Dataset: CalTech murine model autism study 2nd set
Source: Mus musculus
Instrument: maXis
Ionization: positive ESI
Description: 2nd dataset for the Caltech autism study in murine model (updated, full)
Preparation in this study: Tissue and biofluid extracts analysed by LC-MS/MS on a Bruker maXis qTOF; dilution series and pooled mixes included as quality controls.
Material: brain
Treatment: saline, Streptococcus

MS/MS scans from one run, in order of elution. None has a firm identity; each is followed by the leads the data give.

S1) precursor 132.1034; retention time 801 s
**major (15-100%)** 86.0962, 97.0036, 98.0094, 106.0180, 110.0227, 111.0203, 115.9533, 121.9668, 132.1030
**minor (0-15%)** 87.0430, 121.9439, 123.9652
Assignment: Tentative composition C6H14NO2+. A better scan would help confirm this.

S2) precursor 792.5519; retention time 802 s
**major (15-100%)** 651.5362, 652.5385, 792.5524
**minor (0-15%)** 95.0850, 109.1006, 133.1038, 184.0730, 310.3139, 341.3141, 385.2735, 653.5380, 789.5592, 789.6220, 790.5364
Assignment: The ion is C45H79NO8P+.

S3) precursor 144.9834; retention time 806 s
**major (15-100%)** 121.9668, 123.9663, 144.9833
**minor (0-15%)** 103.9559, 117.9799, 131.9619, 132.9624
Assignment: Reads as inorganic or metal-containing ion.

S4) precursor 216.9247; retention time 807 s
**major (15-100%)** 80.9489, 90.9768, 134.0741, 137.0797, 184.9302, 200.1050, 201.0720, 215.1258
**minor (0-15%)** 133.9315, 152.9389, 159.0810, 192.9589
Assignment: Reads as salt cluster ion (C2H2O4ClNa4+). A better scan would help confirm this.

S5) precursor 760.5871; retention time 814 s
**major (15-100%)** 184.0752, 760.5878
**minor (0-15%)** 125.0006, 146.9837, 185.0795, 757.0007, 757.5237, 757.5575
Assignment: C42H83NO8P+; most likely C42H82NO8P as [M+H]+. No structure assigned. Class: Glycerophospholipids. A better scan would help confirm this.

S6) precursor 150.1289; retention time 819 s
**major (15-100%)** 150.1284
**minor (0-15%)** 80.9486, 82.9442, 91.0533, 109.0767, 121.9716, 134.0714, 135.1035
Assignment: Tentative composition C10H16N+.

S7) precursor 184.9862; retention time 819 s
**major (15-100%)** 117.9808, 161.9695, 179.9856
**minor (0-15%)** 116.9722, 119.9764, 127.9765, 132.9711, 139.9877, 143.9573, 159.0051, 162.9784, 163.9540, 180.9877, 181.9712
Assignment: Reads as inorganic or metal-containing ion.

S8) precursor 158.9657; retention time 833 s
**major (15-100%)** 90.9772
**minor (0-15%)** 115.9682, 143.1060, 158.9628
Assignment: Reads as salt cluster ion (C2H2O4Na3+). A better scan would help confirm this.

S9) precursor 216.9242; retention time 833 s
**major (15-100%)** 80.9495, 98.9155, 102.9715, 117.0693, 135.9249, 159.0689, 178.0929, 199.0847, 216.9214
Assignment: Tentative composition C5H4Cl3O3+. A better scan would help confirm this.

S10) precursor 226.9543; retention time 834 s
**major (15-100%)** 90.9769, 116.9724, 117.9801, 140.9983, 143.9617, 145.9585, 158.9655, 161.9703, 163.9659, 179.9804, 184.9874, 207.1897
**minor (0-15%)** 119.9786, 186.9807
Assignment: Reads as inorganic or metal-containing ion. A better scan would help confirm this.

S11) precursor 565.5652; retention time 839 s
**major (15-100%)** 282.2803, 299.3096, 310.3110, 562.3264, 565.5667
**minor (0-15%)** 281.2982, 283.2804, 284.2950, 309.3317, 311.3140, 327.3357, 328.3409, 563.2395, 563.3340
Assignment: Tentatively N-[2-(hexadecanoylamino)ethyl]octadecanamide, CCCCCCCCCCCCCCCCCC(=O)NCCNC(=O)CCCCCCCCCCCCCCC or a related isomer (C36H72N2O2, [M+H]+).
Peak assignments: 281.2982 = C18H37N2+; 282.2803 = C18H36NO+; 284.2950 = C18H38NO+; 299.3096 = C18H39N2O+; 310.3110 = C20H40NO+; 327.3357 = C20H43N2O+; 565.5667 = C36H73N2O2+ (precursor)
Chance of each structure for C36H72N2O2 [M+H]+: N-[2-(hexadecanoylamino)ethyl]octadecanamide, CCCCCCCCCCCCCCCCCC(=O)NCCNC(=O)CCCCCCCCCCCCCCC 0.41; something else 0.59

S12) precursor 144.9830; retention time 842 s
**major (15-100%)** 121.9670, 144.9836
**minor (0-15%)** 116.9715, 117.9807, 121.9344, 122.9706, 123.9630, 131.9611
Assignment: Reads as inorganic or metal-containing ion.

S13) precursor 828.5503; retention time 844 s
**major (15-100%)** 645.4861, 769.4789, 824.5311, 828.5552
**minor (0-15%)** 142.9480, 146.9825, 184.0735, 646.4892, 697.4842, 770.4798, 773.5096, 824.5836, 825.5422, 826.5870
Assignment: Tentatively the lipid PC O-38:7;O (C46H80NO8P, [M+Na]+).
Peak assignments: 146.9825 = C2H5NaO4P+; 769.4789 = C43H71NaO8P+ loss of C3H9N; 828.5552 = C46H80NNaO8P+ (precursor)

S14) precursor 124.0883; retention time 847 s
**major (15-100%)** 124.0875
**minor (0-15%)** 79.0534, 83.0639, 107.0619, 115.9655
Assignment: Tentative composition C6H10N3+.

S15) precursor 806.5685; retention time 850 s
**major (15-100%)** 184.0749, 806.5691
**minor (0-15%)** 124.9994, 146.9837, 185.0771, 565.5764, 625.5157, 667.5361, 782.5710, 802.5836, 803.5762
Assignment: Probably PC 38:6, C46H80NO8P, as [M+H]+.
Peak assignments: 184.0749 = C5H15NO4P+; 806.5691 = C46H81NO8P+ (precursor)
